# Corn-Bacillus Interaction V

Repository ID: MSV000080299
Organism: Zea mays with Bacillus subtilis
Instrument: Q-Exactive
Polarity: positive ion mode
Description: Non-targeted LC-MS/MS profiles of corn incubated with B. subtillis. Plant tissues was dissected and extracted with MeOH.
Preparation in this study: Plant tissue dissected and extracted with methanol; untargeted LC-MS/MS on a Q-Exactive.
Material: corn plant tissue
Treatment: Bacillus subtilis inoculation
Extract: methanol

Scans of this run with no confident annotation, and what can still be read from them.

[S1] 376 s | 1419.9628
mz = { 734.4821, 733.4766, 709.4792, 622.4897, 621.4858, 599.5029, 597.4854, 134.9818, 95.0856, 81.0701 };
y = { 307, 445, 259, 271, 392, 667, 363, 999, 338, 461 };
By mass alone: 95.0856 C7H11+, 81.0701 C6H9+.

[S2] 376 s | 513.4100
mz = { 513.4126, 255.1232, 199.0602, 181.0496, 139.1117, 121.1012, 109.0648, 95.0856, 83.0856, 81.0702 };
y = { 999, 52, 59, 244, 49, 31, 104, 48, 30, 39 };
Tentative composition C28H58NaO6+. This ion alone may not settle the call.

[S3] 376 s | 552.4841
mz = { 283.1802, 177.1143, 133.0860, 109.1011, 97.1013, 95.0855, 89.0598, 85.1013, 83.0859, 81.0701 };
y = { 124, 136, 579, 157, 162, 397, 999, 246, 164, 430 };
ann = ["", "", "", "C8H13+", "C7H13+", "C7H11+", "", "C6H13+", "C6H11+", "C6H9+"]
[M+NH4]+ of C30H62O7; a weak lead is CCCCCCCCCCCCCCCCCCOCCOCCOCCOCCOCCOCCO or something close to it. Class: Organooxygen compounds. (p = 0.54).
Candidates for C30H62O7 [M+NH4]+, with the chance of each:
- 0.54 CCCCCCCCCCCCCCCCCCOCCOCCOCCOCCOCCOCCO
- 0.46 something else

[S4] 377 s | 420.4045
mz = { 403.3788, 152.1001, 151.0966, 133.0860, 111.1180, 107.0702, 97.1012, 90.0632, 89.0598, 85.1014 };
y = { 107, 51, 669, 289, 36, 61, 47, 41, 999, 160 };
ann = ["C24H51O4+ (NH3 lost)", "", "C6H15O4+", "", "", "C4H11O3+", "C7H13+", "", "", "C6H13+"]
[M+NH4]+ of C24H50O4; a weak lead is 2-[2-(2-octadecoxyethoxy)ethoxy]ethanol, CCCCCCCCCCCCCCCCCCOCCOCCOCCO or something close to it. Class: Organooxygen compounds. (p = 0.66).
Candidates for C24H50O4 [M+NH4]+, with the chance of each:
- 0.66 2-[2-(2-octadecoxyethoxy)ethoxy]ethanol, CCCCCCCCCCCCCCCCCCOCCOCCOCCO
- 0.03 CC(C)CCCCCCCCCCCCCCCOCCOCCOCCO (in silico)
- 0.31 something else

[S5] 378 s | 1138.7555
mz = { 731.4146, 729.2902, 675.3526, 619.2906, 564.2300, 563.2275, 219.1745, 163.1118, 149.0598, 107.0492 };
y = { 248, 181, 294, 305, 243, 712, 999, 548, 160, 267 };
ann = ["C44H59O9+", "C41H45O12+", "C40H51O9+", "", "", "", "C15H23O+", "C11H15O+", "C9H9O2+", "C7H7O+"]
Tentative composition C69H104NO12+. (p = 0.55).
Candidates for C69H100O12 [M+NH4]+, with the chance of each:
- 0.11 CC(C)(C)c1cc(CCC(=O)OC(OC(=O)CCc2cc(C(C)(C)C)c(O)c(C(C)(C)C)c2)(OC(=O)CCc2cc(C(C)(C)C)c(O)c(C(C)(C)C)c2)OC(=O)CCc2cc(C(C)(C)C)c(O)c(C(C)(C)C)c2)cc(C(C)(C)C)c1O
- 0.09 CC(C)(C)c1cc(CCC(=O)OCC(COC(=O)CCc2cc(C(C)(C)C)c(O)c(C(C)(C)C)c2)(COC(=O)CCc2cc(C(C)(C)C)c(O)c(C(C)(C)C)c2)COC(=O)CCc2cc(C(C)(C)C)c(O)c(C(C)(C)C)c2)ccc1O
- 0.80 something else

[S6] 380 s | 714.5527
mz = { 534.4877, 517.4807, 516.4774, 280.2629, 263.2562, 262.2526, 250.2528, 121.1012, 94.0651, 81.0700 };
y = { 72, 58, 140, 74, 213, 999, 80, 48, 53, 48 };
ann = ["C34H64NO3+", "", "C34H62NO2+", "C18H34NO+", "", "C18H32N+", "C17H32N+", "C9H13+", "C6H8N+", "C6H9+"]
A weak lead: HexCer 34:2;O3, C40H75NO9, [M+H]+. (p = 0.52)

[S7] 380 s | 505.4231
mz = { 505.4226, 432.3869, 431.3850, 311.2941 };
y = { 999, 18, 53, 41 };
ann = ["precursor", "", "C27H52NaO2+ (C3H6O2 lost)", "C20H39O2+"]
Ion C30H58NaO4+, likely [M+Na]+ of C30H58O4; structure open. This ion alone may not settle the call. (p = 0.90)

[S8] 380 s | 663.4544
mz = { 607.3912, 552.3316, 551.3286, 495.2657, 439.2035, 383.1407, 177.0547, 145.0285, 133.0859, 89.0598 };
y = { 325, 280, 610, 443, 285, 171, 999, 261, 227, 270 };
The ion is C42H64O4P+.

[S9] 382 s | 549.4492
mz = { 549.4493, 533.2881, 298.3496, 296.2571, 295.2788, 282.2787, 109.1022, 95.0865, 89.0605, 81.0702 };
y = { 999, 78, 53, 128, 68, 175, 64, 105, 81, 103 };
Ion C32H62NaO5+, likely [M+Na]+ of C32H62O5; structure open.

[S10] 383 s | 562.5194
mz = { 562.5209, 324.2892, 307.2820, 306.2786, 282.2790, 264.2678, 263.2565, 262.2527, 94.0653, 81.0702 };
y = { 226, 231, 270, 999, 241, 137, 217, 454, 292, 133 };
ann = ["precursor", "C20H38NO2+", "", "C20H36NO+", "C18H36NO+", "C18H34N+", "", "C18H32N+", "C6H8N+", "C6H9+"]
Likely the lipid Cer 36:3;O2 (C36H67NO3, [M+H]+). (p = 0.77)

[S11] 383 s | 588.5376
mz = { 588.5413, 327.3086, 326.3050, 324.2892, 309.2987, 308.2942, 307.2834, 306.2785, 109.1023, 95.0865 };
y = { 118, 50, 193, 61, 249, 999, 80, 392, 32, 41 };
ann = ["precursor", "", "C20H40NO2+", "C20H38NO2+", "", "C20H38NO+", "", "C20H36NO+", "", "C7H11+"]
Ion C38H70NO3+, likely [M+H]+ of C38H69NO3; structure open. A better scan would help confirm this. (p = 0.76).
Candidates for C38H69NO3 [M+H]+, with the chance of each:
- 0.10 CCCCCC=CCC=CCCCCCCCC(=O)NCCOC(=O)CCCCCCCC=CCCCCCCCC (in silico)
- 0.90 something else

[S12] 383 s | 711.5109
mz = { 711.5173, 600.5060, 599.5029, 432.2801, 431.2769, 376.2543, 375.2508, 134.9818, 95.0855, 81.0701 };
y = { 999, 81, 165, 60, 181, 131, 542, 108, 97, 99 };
By mass alone: 95.0855 C7H11+, 81.0701 C6H9+.

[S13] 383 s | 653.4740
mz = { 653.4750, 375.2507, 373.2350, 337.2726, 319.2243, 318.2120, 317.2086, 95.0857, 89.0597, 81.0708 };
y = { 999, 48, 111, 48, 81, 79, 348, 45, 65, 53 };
ann = ["precursor", "C21H36NaO4+", "C21H34NaO4+", "", "C18H32NaO3+", "", "C18H30NaO3+", "C7H11+", "", "C6H9+"]
Ion C39H66NaO6+, likely [M+Na]+ of C39H66O6; structure open. (p = 0.72)

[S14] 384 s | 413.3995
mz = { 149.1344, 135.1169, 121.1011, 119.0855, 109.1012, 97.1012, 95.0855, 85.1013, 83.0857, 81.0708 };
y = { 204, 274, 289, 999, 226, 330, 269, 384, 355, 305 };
ann = ["", "C10H15+", "C9H13+", "C9H11+", "C8H13+", "C7H13+", "C7H11+", "C6H13+", "C6H11+", "C6H9+"]
Tentative composition C26H53O3+. This ion alone may not settle the call. (p = 0.83)

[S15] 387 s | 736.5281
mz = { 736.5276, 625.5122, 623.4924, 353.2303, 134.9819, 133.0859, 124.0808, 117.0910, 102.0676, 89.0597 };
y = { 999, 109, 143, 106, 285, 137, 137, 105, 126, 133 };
ann = ["precursor", "", "", "", "", "", "", "C6H13O2+", "", ""]
Tentative composition C42H75NO7P+. This ion alone may not settle the call. (p = 0.71)

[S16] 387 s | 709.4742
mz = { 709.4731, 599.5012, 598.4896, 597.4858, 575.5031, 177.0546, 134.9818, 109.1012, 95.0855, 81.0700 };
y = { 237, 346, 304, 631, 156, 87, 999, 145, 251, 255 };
ann = ["precursor", "C37H68NaO4+", "", "", "", "C10H9O3+", "CH5NaO4P+", "C8H13+", "C7H11+", "C6H9+"]
[M+Na]+ of C38H71O8P; a weak lead is CCCCCC=CCC=CCCCCCCCCCC(=O)OC(COC(=O)CCCCCCCCCCCCC)COP(=O)(O)OC or something close to it. Class: Glycerophospholipids. (p = 0.52).
Candidates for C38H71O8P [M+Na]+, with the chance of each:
- 0.21 CCCCCC=CCC=CCCCCCCCC(=O)OC(COC(=O)CCCCCCCCCCCCCCC)COP(=O)(O)OC
- 0.04 CCCC=CCC=CCCCCCCCC(=O)OC(COC(=O)CCCCCCCCCCCCCCCCC)COP(=O)(O)OC
- 0.03 CCCCCC=CCC=CCCCCCCCCCC(=O)OC(COC(=O)CCCCCCCCCCCCC)COP(=O)(O)OC
- 0.03 CCCCCCC=CCC=CCCCCCCCC(=O)OC(COC(=O)CCCCCCCCCCCCCC)COP(=O)(O)OC
- 0.69 something else

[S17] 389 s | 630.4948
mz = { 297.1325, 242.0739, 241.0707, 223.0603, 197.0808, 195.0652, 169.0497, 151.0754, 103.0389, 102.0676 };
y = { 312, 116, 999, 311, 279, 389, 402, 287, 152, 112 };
ann = ["C15H21O6+", "", "C11H13O6+", "C11H11O5+", "C10H13O4+", "C10H11O4+", "C8H9O4+", "C9H11O2+", "C4H7O3+", ""]
Ion C35H68NO8+, likely [M+NH4]+ of C35H64O8; structure open. (p = 0.78)

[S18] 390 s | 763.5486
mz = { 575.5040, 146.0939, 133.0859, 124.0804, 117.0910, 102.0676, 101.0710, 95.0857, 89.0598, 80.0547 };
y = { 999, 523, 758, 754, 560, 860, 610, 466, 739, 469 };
By mass alone: 133.0859 C6H13O3+, 117.0910 C6H13O2+, 101.0710 C4H9N2O+, 95.0857 C7H11+, 89.0598 C4H9O2+.

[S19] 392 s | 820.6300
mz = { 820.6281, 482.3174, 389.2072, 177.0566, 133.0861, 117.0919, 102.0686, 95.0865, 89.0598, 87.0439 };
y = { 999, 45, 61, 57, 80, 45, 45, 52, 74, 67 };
ann = ["precursor", "", "", "C13H7N+•", "", "C6H13O2+", "", "C7H11+", "", "C4H7O2+"]
Likely the lipid HexCer 40:2;O3 (C46H87NO9, [M+Na]+). This ion alone may not settle the call. (p = 0.84)

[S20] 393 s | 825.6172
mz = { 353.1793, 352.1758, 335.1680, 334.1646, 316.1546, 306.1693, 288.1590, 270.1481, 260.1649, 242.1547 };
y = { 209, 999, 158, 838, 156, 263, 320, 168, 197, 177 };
Unknown.

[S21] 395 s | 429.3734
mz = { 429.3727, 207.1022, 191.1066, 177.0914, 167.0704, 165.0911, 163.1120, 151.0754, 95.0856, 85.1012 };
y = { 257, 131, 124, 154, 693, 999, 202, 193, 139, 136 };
ann = ["precursor", "", "C12H15O2+", "C11H13O2+", "", "C10H13O2+", "C11H15O+", "C9H11O2+", "C7H11+", "C6H13+"]
Tentative composition C29H49O2+. (p = 0.58).
Candidates, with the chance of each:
- 0.30 Cc1c(C)c2c(c(C)c1O)C=CC(C)(CCCC(C)CCCC(C)CCCC(C)C)O2 as [M+H]+
- 0.07 Tocopherylquinone, CC1=C(C)C(=O)C(CCC(C)(O)CCCC(C)CCCC(C)CCCC(C)C)=C(C)C1=O as [M+H-H2O]+
- 0.63 something else

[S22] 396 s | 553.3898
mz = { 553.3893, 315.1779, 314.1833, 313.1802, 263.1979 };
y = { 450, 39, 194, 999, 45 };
ann = ["precursor", "", "", "C15H30NaO3S+", "C15H28NaO2+"]
Ion C30H58NaO5S+, likely [M+Na]+ of C30H58O5S; structure open. (p = 0.71).
Candidates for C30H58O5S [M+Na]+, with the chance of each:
- 0.37 Didodecyl 3,3'-sulphinylbispropionate, CCCCCCCCCCCCOC(=O)CC[S+]([O-])CCC(=O)OCCCCCCCCCCCC
- 0.63 something else

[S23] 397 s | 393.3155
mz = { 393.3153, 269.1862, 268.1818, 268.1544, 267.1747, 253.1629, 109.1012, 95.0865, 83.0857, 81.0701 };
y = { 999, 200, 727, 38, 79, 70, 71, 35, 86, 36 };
Ranked ion formulas (unconfirmed): C28H41O+ (score 0.79, explains 43%). Under C28H41O+: peaks explained: 267.1747 C19H23O+, 109.1012 C8H13+, 95.0865 C7H11+, 83.0857 C6H11+, 81.0701 C6H9+.

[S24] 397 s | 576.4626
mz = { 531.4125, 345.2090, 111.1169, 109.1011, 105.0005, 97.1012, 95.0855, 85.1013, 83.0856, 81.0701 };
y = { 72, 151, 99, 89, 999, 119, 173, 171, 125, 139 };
ann = ["", "", "C8H15+", "C8H13+", "C3H5O2S+", "C7H13+", "C7H11+", "C6H13+", "C6H11+", "C6H9+"]
Ion C32H66NO5S+, likely [M+NH4]+ of C32H62O5S; structure open. Class: Carboxylic acids and derivatives. (p = 0.79).
Candidates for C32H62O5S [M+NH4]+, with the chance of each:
- 0.19 CCCCCCCCCCCCCCOC(=O)CCS(=O)CCC(=O)OCCCCCCCCCCCC (in silico)
- 0.81 something else

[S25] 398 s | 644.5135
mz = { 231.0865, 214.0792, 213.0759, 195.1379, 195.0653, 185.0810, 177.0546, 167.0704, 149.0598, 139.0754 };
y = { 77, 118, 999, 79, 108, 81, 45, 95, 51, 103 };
ann = ["C10H15O6+", "", "C10H13O5+", "C12H19O2+", "C10H11O4+", "C9H13O4+", "C10H9O3+", "C9H11O3+", "C9H9O2+", "C8H11O2+"]
Ion C36H70NO8+, likely [M+NH4]+ of C36H66O8; structure open. (p = 0.77)

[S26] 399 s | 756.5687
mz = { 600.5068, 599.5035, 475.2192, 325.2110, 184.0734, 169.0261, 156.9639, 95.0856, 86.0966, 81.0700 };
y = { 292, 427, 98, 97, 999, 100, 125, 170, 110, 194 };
By mass alone: 95.0856 C7H11+, 86.0966 C5H12N+, 81.0700 C6H9+.

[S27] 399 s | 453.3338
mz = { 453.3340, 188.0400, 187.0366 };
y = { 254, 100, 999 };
ann = ["precursor", "", "C9H8NaO3+"]
Tentative composition C28H46NaO3+. (p = 0.68).
Candidates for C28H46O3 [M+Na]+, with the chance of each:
- 0.18 Cc1cc(O)c(C=O)c2c1OC(C)(CCCC(C)CCCC(C)CCCC(C)C)CC2
- 0.10 CC1=C(C)C2=C(CCC(C)(CCCC(C)CCCC(C)CCCC(C)C)O2)C(=O)C1=O
- 0.07 Cc1c(O)cc2c(c1C=O)OC(C)(CCCC(C)CCCC(C)CCCC(C)C)CC2
- 0.06 CC(=CCC1=C(O)C(C)=C(C)C(=O)C1=O)CCCC(C)CCCC(C)CCCC(C)C
- 0.05 CC(=O)c1c(O)ccc2c1OC(C)(CCCC(C)CCCC(C)CCCC(C)C)CC2
- 0.54 something else

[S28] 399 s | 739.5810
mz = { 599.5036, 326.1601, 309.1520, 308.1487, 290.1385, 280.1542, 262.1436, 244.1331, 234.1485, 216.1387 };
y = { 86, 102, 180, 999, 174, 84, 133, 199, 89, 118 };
Ranked ion formulas (unconfirmed): C42H79N2O8+ (score 0.11, explains 100%).

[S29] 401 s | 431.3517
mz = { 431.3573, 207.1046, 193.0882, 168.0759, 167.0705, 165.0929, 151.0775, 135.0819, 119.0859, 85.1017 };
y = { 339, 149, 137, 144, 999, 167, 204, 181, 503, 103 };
ann = ["precursor", "", "", "", "C9H11O3+", "", "", "", "C9H11+", "C6H13+"]
Tentative composition C28H47O3+. A better scan would help confirm this. (p = 0.76).
Candidates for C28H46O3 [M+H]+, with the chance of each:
- 0.10 CC(=CCC1=C(O)C(C)=C(C)C(=O)C1=O)CCCC(C)CCCC(C)CCCC(C)C
- 0.09 CC1=C(C)C2=C(CCC(C)(CCCC(C)CCCC(C)CCCC(C)C)O2)C(=O)C1=O
- 0.81 something else

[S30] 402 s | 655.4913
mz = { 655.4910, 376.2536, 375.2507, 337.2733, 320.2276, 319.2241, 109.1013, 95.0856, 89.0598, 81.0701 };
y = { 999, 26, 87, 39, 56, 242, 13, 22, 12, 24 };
ann = ["precursor", "", "C21H36NaO4+", "C21H37O3+", "", "C18H32NaO3+", "C8H13+", "C7H11+", "", "C6H9+"]
Ion C39H68NaO6+, likely [M+Na]+ of C39H68O6; structure open. (p = 0.75)

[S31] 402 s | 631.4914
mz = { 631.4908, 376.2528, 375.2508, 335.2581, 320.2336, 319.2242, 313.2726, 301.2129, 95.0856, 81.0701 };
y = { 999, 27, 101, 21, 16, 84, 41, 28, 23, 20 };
ann = ["precursor", "", "C21H36NaO4+", "C21H35O3+", "", "C18H32NaO3+", "C19H37O3+", "C18H30NaO2+", "C7H11+", "C6H9+"]
Tentative composition C37H68NaO6+.

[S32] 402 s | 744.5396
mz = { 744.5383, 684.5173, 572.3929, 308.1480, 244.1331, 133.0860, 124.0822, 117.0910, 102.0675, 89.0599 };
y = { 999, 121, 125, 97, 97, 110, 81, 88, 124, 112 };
Neutral losses: C2H4O2 to 684.5173. By mass alone: 133.0860 C6H13O3+, 117.0910 C6H13O2+, 89.0599 C4H9O2+.

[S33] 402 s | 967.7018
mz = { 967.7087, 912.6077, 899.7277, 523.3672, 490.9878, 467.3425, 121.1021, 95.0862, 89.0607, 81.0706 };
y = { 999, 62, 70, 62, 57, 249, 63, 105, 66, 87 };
By mass alone: 95.0862 C7H11+, 81.0706 C6H9+.

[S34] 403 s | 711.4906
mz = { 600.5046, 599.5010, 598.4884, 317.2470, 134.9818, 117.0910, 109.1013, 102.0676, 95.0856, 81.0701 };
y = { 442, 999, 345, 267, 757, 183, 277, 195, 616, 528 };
ann = ["", "C37H68NaO4+", "", "C21H33O2+", "CH5NaO4P+", "C6H13O2+", "C8H13+", "", "C7H11+", "C6H9+"]
Ion C38H73NaO8P+, likely [M+Na]+ of C38H73O8P; structure open. Class: Glycerophospholipids. (p = 0.85).
Candidates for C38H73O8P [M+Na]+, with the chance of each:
- 0.20 CCCCCCCCC=CCCCCCCCC(=O)OC(COC(=O)CCCCCCCCCCCCCCC)COP(=O)(O)OC
- 0.07 CCCCCCCCCC=CCCCCCCCC(=O)OC(COC(=O)CCCCCCCCCCCCCC)COP(=O)(O)OC
- 0.73 something else
